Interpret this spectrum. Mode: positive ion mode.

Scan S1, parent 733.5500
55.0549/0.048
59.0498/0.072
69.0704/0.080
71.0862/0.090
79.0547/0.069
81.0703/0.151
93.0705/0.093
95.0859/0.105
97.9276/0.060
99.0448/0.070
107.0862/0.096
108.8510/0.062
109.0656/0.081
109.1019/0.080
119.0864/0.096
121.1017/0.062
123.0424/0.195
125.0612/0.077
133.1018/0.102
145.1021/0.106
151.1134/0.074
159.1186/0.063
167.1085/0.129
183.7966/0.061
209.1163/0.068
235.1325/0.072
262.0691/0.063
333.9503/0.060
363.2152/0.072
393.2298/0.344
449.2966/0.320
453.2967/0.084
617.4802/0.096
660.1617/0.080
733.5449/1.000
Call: By mass alone: 145.1021 C11H13+, 133.1018 C10H13+, 119.0864 C9H11+, 109.1019 C8H13+, 109.0656 C7H9O+, 107.0862 C8H11+, 99.0448 C5H7O2+, 95.0859 C7H11+, 93.0705 C7H9+, 81.0703 C6H9+, 79.0547 C6H7+, 71.0862 C5H11+, 69.0704 C5H9+, 59.0498 C3H7O+, 55.0549 C4H7+. Retention 407 s.

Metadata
Species: Homo sapiens
Mass spectrometer: Q Exactive
Preparation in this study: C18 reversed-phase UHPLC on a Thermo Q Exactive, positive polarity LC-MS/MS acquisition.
Material: feces
Method: C18 RP-UHPLC, positive mode, Q Exactive
Title: ONR HumanStudy
Accession: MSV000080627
